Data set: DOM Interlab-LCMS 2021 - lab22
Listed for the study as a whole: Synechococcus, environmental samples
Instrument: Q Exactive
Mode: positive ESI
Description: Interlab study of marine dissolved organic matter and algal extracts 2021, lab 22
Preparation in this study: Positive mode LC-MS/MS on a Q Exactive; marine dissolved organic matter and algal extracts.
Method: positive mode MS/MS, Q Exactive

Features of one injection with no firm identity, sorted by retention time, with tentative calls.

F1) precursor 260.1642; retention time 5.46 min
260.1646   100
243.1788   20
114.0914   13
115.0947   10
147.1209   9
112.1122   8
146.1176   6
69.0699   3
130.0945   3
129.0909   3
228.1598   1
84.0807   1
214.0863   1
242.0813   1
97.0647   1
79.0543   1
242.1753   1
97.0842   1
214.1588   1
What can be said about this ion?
By mass alone: 129.0909 C7H13O2+, 114.0914 C6H12NO+, 112.1122 C7H14N+, 84.0807 C5H10N+, 69.0699 C5H9+. No formula scored well. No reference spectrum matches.

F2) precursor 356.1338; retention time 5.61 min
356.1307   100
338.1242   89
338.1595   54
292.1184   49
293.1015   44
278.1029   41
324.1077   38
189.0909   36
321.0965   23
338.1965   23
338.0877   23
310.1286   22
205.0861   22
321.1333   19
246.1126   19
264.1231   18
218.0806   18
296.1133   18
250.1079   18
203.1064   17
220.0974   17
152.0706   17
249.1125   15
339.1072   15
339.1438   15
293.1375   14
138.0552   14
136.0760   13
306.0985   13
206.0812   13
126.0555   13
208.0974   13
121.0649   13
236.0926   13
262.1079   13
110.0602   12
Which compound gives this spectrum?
Mass differences fit H2O to 338.1242, CH4O to 324.1077, H2O + NH3 to 321.0965, CH2O2 + H2O to 292.1184. By mass alone: 152.0706 C8H10NO2+, 138.0552 C7H8NO2+, 136.0760 C8H10NO+, 126.0555 C6H8NO2+, 121.0649 C8H9O+, 110.0602 C6H8NO+. No formula scored well. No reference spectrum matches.

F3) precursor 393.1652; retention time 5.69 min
393.1668   100 C19H25N2O7+ (precursor)
375.1537   26 C19H23N2O6+ (loss of H2O)
329.1129   15 C17H17N2O5+ (loss of C2H8O2)
375.1218   10
361.1410   9
241.1225   7 C16H17O2+
243.1012   7 C15H15O3+
269.0810   7 C16H13O4+
169.1019   6 C13H13+
167.0699   6 C9H11O3+
273.1119   6 C16H17O4+
213.0915   6 C14H13O2+
376.1403   6 C19H22NO7+ (loss of NH3)
157.1017   6 C12H13+
189.0912   5 C12H13O2+
217.0861   5 C13H13O3+
231.1020   5 C14H15O3+
199.1126   5 C14H15O+
357.1313   5
315.0843   5
287.0895   5
358.1272   5
301.1066   5 C17H17O5+ (loss of C2H8N2O2)
256.1330   5 C16H18NO2+
183.1170   5 C14H15+
203.1062   5 C13H15O2+
124.0760   5 C7H10NO+
98.0601   4 C5H8NO+
286.1074   4 C16H16NO4+
215.1068   4 C14H15O2+
227.1063   4 C15H15O2+
283.0596   4 C16H11O5+
109.0647   4 C7H9O+
158.0835   4 C10H10N2+•
306.2966   4
171.0804   4 C12H11O+
Annotation?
Tentative composition C19H25N2O7+. (p = 0.84)

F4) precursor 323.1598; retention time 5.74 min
323.1598   100 C16H23N2O5+ (precursor)
305.1133   26
305.1508   22
291.1332   20 C15H19N2O4+ (loss of CH4O)
259.1075   14 C14H15N2O3+ (loss of C2H8O2)
231.1020   12 C14H15O3+ (loss of C2H8N2O2)
217.0859   11 C13H13O3+
291.0971   10
273.1228   10 C15H17N2O3+ (loss of CH6O2)
189.0908   8 C12H13O2+
259.0960   8 C15H15O4+ (loss of CH8N2O)
263.1028   7 C13H15N2O4+ (loss of C3H8O)
147.0914   7 C9H11N2+
277.1064   7 C15H17O5+ (loss of CH6N2)
277.1548   7 C15H21N2O3+ (loss of CH2O2)
145.1012   7 C11H13+
274.1065   7 C15H16NO4+ (loss of CH7NO)
263.1397   7 C14H19N2O3+ (loss of C2H4O2)
203.1066   6 C13H15O2+
249.1239   6 C13H17N2O3+ (loss of C3H6O2)
245.1286   6 C14H17N2O2+ (loss of C2H6O3)
159.0805   4 C11H11O+
232.0961   4 C13H14NO3+ (loss of C3H9NO2)
278.1377   4 C15H20NO4+ (loss of CH3NO)
205.0855   4 C12H13O3+
306.1327   4 C16H20NO5+ (loss of NH3)
124.0758   4 C7H10NO+
175.0749   4 C11H11O2+
203.0698   4 C12H11O3+
287.1267   4
147.0806   4 C10H11O+
260.0918   4 C14H14NO4+ (loss of C2H9NO)
217.1221   4 C14H17O2+
306.0965   4
204.1021   4 C12H14NO2+
287.1031   3
Identity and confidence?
Composition C16H23N2O5+; not identified further. (p = 0.99)

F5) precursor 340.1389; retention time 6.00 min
340.1372   100 C16H22NO7+ (precursor)
322.1279   81 C16H20NO6+ (loss of H2O)
308.1117   49
294.1337   42 C15H20NO5+ (loss of CH2O2)
266.1389   38 C14H20NO4+ (loss of C2H2O3)
262.1074   37 C14H16NO4+ (loss of C2H6O3)
323.1128   31 C16H19O7+ (loss of NH3)
322.1656   31
234.1130   30 C13H16NO3+
138.0914   29 C8H12NO+
290.1023   29 C15H16NO5+ (loss of CH6O2)
88.0394   16 C3H6NO2+
322.0923   15
280.1175   14 C14H18NO5+ (loss of C2H4O2)
277.1069   14 C15H17O5+ (loss of CH5NO2)
222.1122   13 C12H16NO3+
218.1180   13 C13H16NO2+
304.1183   13 C16H18NO5+ (loss of 2 H2O)
206.1181   13 C12H16NO2+
252.0892   12
203.1067   12 C13H15O2+
179.1074   12 C11H15O2+
262.1434   11 C15H20NO3+ (loss of CH2O4)
322.2019   11
280.1543   11
308.1497   10
162.0917   10 C10H12NO+
276.0859   10 C14H14NO5+ (loss of C2H8O2)
166.0865   10 C9H12NO2+
175.0755   10 C11H11O2+
69.0699   9 C5H9+
149.0960   9 C10H13O+
244.0969   9 C14H14NO3+ (loss of C2H8O4)
190.0866   9 C11H12NO2+
217.0852   9 C13H13O3+
205.1228   9 C13H17O2+
What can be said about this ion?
C16H22NO7+; most likely C16H21NO7 as [M+H]+. No structure assigned. (p = 0.84)

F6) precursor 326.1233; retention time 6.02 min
280.1541   100
326.1251   85 C15H20NO7+ (precursor)
308.1124   74 C15H18NO6+ (loss of H2O)
262.1436   65
308.1492   56
266.1385   47
294.0963   41 C14H16NO6+ (loss of CH4O)
280.1183   39 C14H18NO5+ (loss of CH2O2)
166.0864   36 C9H12NO2+
202.1229   34 C13H16NO+
248.0917   34 C13H14NO4+ (loss of C2H6O3)
266.1024   33 C13H16NO5+ (loss of C2H4O2)
234.1126   25 C13H16NO3+ (loss of C2H4O4)
230.1180   24 C14H16NO2+ (loss of CH4O5)
203.1061   23 C13H15O2+
262.1069   23 C14H16NO4+ (loss of CH2O2 + H2O)
106.0652   21 C7H8N+
80.0494   15 C5H6N+
212.0921   14 C10H14NO4+
248.1283   13 C14H18NO3+ (loss of CH2O4)
276.0865   13 C14H14NO5+ (loss of CH6O2)
263.0914   13 C14H15O5+ (loss of CH5NO2)
206.0813   13 C11H12NO3+
236.1284   13 C13H18NO3+ (loss of C2H2O4)
290.1019   12 C15H16NO5+ (loss of 2 H2O)
234.0759   11 C12H12NO4+ (loss of C3H8O3)
180.1024   11 C10H14NO2+
218.1176   11 C13H16NO2+
216.1023   11 C13H14NO2+
252.1232   10 C13H18NO4+ (loss of C2H2O3)
194.1180   10 C11H16NO2+
161.0961   10 C11H13O+
252.0866   10 C12H14NO5+ (loss of C3H6O2)
164.0704   10 C9H10NO2+
83.0489   10 C5H7O+
175.0753   10 C11H11O2+
Annotation?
Composition C15H20NO7+; not identified further. (p = 0.96)

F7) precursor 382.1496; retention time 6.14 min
382.1475   100 C18H24NO8+ (precursor)
364.1380   64 C18H22NO7+ (loss of H2O)
364.1035   29
350.1239   27 C17H20NO7+ (loss of CH4O)
336.1088   15 C16H18NO7+ (loss of C2H6O)
318.1332   15 C17H20NO5+ (loss of CH2O2 + H2O)
364.2122   15
304.1182   15 C16H18NO5+ (loss of C2H6O3)
364.1744   14
216.1020   14 C13H14NO2+
322.1292   13 C16H20NO6+ (loss of C2H4O2)
290.1022   13 C15H16NO5+ (loss of C3H8O3)
107.0856   11 C8H11+
136.0761   11 C8H10NO+
98.0601   11 C5H8NO+
346.1294   11 C18H20NO6+ (loss of 2 H2O)
125.0601   10 C7H9O2+
159.0809   10 C11H11O+
231.1027   10
329.1048   10
110.0601   9 C6H8NO+
215.1067   9 C14H15O2+
166.0866   9 C9H12NO2+
150.0551   9 C8H8NO2+
160.0764   9 C10H10NO+
85.0283   9 C4H5O2+
164.0711   9 C9H10NO2+
350.0882   9
262.1090   9
276.0858   9 C14H14NO5+
346.1665   8
347.1140   8
99.0440   8 C5H7O2+
199.0751   8 C13H11O2+
168.0659   8 C8H10NO3+
161.0958   8 C11H13O+
What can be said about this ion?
C18H24NO8+; most likely C18H23NO8 as [M+H]+. No structure assigned. (p = 0.71)

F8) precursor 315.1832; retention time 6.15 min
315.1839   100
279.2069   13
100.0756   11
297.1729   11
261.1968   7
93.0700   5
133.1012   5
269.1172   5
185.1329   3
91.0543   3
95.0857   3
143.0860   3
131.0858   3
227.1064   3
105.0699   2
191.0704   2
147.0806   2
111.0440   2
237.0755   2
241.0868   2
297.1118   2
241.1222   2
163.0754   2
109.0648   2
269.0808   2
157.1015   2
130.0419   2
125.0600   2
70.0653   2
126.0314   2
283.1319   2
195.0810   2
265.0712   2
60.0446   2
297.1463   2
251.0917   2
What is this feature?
Mass differences fit H2O to 297.1729, HCl to 279.2069. By mass alone: 157.1015 C12H13+, 143.0860 C11H11+, 133.1012 C10H13+, 131.0858 C10H11+, 125.0600 C7H9O2+, 111.0440 C6H7O2+, 109.0648 C7H9O+, 105.0699 C8H9+, 100.0756 C5H10NO+, 95.0857 C7H11+, 93.0700 C7H9+, 91.0543 C7H7+, 70.0653 C4H8N+, 60.0446 C2H6NO+. Tentative formulas, best first: C16H28ClN2O2+ (score 0.16, explains 93%). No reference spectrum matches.

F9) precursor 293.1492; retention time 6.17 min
293.1491   100 C15H21N2O4+ (precursor)
275.1397   19 C15H19N2O3+ (loss of H2O)
261.1229   14 C14H17N2O3+ (loss of CH4O)
187.0750   11 C12H11O2+
232.1329   10 C14H18NO2+ (loss of CH3NO2)
247.1440   10 C14H19N2O2+ (loss of CH2O2)
247.0954   9
173.0958   9 C12H13O+
159.0803   9 C11H11O+
233.0805   9 C13H13O4+ (loss of C2H8N2)
163.0864   9 C9H11N2O+
247.1324   8
248.1276   8 C14H18NO3+ (loss of CH3NO)
275.1024   8
191.0701   8 C11H11O3+
124.0756   7 C7H10NO+
201.0907   7 C13H13O2+ (loss of C2H8N2O2)
219.1012   7 C13H15O3+ (loss of C2H6N2O)
187.1114   7 C13H15O+
145.1011   7 C11H13+
175.1117   7 C12H15O+
229.1218   6
247.1074   6 C13H15N2O3+ (loss of C2H6O)
233.1275   5 C13H17N2O2+ (loss of C2H4O2)
229.0854   4 C14H13O3+ (loss of CH8N2O)
159.1166   4 C12H15+
275.0897   4
135.0805   4 C9H11O+
161.0960   4 C11H13O+
275.1257   4
205.0857   4 C12H13O3+ (loss of C3H8N2O)
147.0806   4 C10H11O+
152.0706   4 C8H10NO2+
276.1226   3 C15H18NO4+ (loss of NH3)
133.1011   3 C10H13+
83.0490   3 C5H7O+
Annotation?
C15H21N2O4+; most likely C15H20N2O4 as [M+H]+. No structure assigned. (p = 0.84)

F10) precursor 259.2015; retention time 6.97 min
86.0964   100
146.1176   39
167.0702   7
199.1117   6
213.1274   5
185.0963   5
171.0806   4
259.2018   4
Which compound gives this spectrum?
By mass alone: 146.1176 C7H16NO2+, 86.0964 C5H12N+. Tentative formulas, best first: C13H27N2O3+ (score 0.16, explains 36%). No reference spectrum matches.

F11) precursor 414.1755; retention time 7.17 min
379.1373   100
351.1443   66 C18H23O7+ (loss of CH5NO2)
333.1336   57 C18H21O6+ (loss of CH7NO3)
397.1490   57 C19H25O9+ (loss of NH3)
231.1024   44 C14H15O3+
365.1235   39 C18H21O8+ (loss of CH7NO)
361.1275   36 C19H21O7+ (loss of 2 H2O + NH3)
259.0971   26
351.1078   25 C17H19O8+ (loss of C2H9NO)
305.1015   22 C16H17O6+
396.1635   21
382.1492   21 C18H24NO8+ (loss of CH4O)
379.1746   21
287.1279   21 C17H19O4+
379.1030   20
205.0861   19 C12H13O3+
83.0492   19 C5H7O+
113.0597   18 C6H9O2+
191.1073   18 C12H15O2+
361.1640   17
273.1126   17 C16H17O4+
396.1918   17
343.1173   17 C19H19O6+ (loss of H9NO3)
291.1224   16 C16H19O5+
337.1282   16 C17H21O7+ (loss of C2H7NO2)
333.0989   16
245.1176   16 C15H17O3+
157.1017   16 C12H13+
269.1168   15 C17H17O3+
201.0911   15 C13H13O2+
243.1012   15
247.0969   15 C14H15O4+
109.0650   14 C7H9O+
139.0390   13 C7H7O3+
305.1385   13 C17H21O5+
233.0808   13 C13H13O4+
Identity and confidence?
Composition C19H28NO9+; not identified further. (p = 0.99)

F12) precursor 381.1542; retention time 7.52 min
164.0705   100
196.0970   79
285.1127   66 C17H17O4+ (loss of C2H8O4)
363.1407   63
317.1385   54 C18H21O5+ (loss of CH2O2 + H2O)
201.0912   47 C13H13O2+
173.0964   46 C12H13O+
381.1546   45 C19H25O8+ (precursor)
335.1495   44 C18H23O6+ (loss of CH2O2)
215.1073   43 C14H15O2+
231.1020   43 C14H15O3+
257.1178   41 C16H17O3+
261.1121   40 C15H17O4+
345.1335   40 C19H21O6+ (loss of 2 H2O)
187.1119   40 C13H15O+
271.1326   38 C17H19O3+
321.1337   38 C17H21O6+ (loss of C2H4O2)
163.0755   38 C10H11O2+
289.1436   37 C17H21O4+ (loss of C2H4O4)
275.1279   36 C16H19O4+
289.1073   36 C16H17O5+ (loss of C3H8O3)
177.0912   34 C11H13O2+
229.1225   33 C15H17O2+
331.1177   33 C18H19O6+ (loss of CH6O2)
303.1229   32 C17H19O5+ (loss of C2H6O3)
335.1131   31 C17H19O7+ (loss of C2H6O)
109.0649   31 C7H9O+
215.0703   31 C13H11O3+
189.0910   30 C12H13O2+
257.0812   30
83.0491   30 C5H7O+
247.0968   30 C14H15O4+
211.1119   30 C15H15O+
161.0960   30 C11H13O+
143.0856   29 C11H11+
159.0808   29 C11H11O+
Identity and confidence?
Tentative composition C19H25O8+. Another ion of the same compound would help confirm this. (p = 0.86)

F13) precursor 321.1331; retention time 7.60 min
321.1323   100 C17H21O6+ (precursor)
303.1211   83
215.1068   82 C14H15O2+
261.1122   61 C15H17O4+ (loss of C2H4O2)
243.1017   54 C15H15O3+ (loss of C2H6O3)
201.0911   51 C13H13O2+
275.1273   49 C16H19O4+ (loss of CH2O2)
247.0968   49 C14H15O4+ (loss of C3H6O2)
257.1176   44 C16H17O3+ (loss of CH2O2 + H2O)
187.1118   42 C13H15O+
233.1176   42 C14H17O3+ (loss of C3H4O3)
229.1227   41 C15H17O2+ (loss of C2H4O4)
303.1593   40
233.0811   39 C13H13O4+ (loss of C4H8O2)
173.0964   37 C12H13O+
159.0806   35 C11H11O+
289.1189   35
219.1021   33 C13H15O3+
189.0916   33 C12H13O2+
203.1067   33 C13H15O2+
229.0862   32 C14H13O3+ (loss of C3H8O3)
215.0706   32 C13H11O3+
119.0857   31 C9H11+
83.0491   30 C5H7O+
157.1014   30 C12H13+
145.0651   29 C10H9O+
95.0493   29 C6H7O+
187.0755   29 C12H11O2+
275.1641   28
175.0755   28 C11H11O2+
171.1171   28 C13H15+
205.0865   27 C12H13O3+
243.1383   27 C16H19O2+ (loss of CH2O4)
257.1547   22
289.1055   22
163.0756   18 C10H11O2+
What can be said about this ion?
Composition C17H21O6+; not identified further. (p = 1.00)

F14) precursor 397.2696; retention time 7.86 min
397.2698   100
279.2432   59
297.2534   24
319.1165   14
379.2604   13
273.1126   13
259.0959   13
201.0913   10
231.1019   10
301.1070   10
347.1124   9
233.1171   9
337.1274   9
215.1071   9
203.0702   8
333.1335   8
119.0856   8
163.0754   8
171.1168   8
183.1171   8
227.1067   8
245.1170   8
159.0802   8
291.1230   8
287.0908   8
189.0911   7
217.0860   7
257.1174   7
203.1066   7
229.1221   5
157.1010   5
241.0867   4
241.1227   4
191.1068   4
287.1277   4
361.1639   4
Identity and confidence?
Tentative formulas, best first: C21H37N2O5+ (score 0.76, explains 53%). The first would be C21H36N2O5 as [M+H]+. Assuming C21H37N2O5+: assigned ions: 379.2604 C21H35N2O4+, 297.2534 C17H33N2O2+, 279.2432 C17H31N2O+, 217.0860 C13H13O3+, 215.1071 C14H15O2+, 203.1066 C13H15O2+, 203.0702 C12H11O3+, 201.0913 C13H13O2+, 191.1068 C12H15O2+, 189.0911 C12H13O2+, 183.1171 C14H15+, 171.1168 C13H15+, 163.0754 C10H11O2+, 159.0802 C11H11O+, 157.1010 C12H13+, 119.0856 C9H11+. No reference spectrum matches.

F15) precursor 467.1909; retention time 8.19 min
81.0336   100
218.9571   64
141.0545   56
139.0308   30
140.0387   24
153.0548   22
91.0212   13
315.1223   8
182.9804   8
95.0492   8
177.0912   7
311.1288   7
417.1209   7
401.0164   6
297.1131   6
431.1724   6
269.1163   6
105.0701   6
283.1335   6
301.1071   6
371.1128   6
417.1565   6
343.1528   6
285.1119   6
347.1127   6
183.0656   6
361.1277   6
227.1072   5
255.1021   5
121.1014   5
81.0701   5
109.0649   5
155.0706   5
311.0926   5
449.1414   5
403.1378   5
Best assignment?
By mass alone: 155.0706 C8H11O3+, 153.0548 C8H9O3+, 141.0545 C7H9O3+, 121.1014 C9H13+, 109.0649 C7H9O+, 105.0701 C8H9+, 95.0492 C6H7O+, 81.0701 C6H9+, 81.0336 C5H5O+. No formula scored well. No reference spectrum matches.

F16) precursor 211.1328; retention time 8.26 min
211.1329   100 C12H19O3+ (precursor)
155.0532   47
147.1169   40 C11H15+ (loss of CH2O2 + H2O)
183.1381   39 C11H19O2+ (loss of CO)
165.1274   39 C11H17O+ (loss of CH2O2)
151.0754   27 C9H11O2+ (loss of C3H8O)
151.1118   26 C10H15O+ (loss of C2H4O2)
193.1225   25 C12H17O2+ (loss of H2O)
107.0855   24 C8H11+
154.0500   20
111.0804   20 C7H11O+
81.0699   19 C6H9+
197.0640   19
105.0699   18 C8H9+
95.0492   17 C6H7O+
109.0647   16 C7H9O+
57.0338   16 C3H5O+
123.0804   15 C8H11O+ (loss of C4H8O2)
95.0855   15 C7H11+
93.0699   15 C7H9+
165.0911   14 C10H13O2+ (loss of C2H6O)
133.1012   13 C10H13+ (loss of C2H6O3)
83.0492   13 C5H7O+
111.0440   13 C6H7O2+
113.0597   12 C6H9O2+ (loss of C6H10O)
91.0542   12 C7H7+
179.0705   12
137.0599   11 C8H9O2+ (loss of C4H10O)
123.1168   11 C9H15+ (loss of C3H4O3)
133.0647   11 C9H9O+ (loss of C3H10O2)
55.0181   10 C3H3O+
137.0962   10 C9H13O+ (loss of C3H6O2)
119.0855   10 C9H11+ (loss of C3H8O3)
109.1011   9 C8H13+
67.0544   9 C5H7+
193.0859   9
Best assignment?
Composition C12H19O3+; not identified further. (p = 1.00)
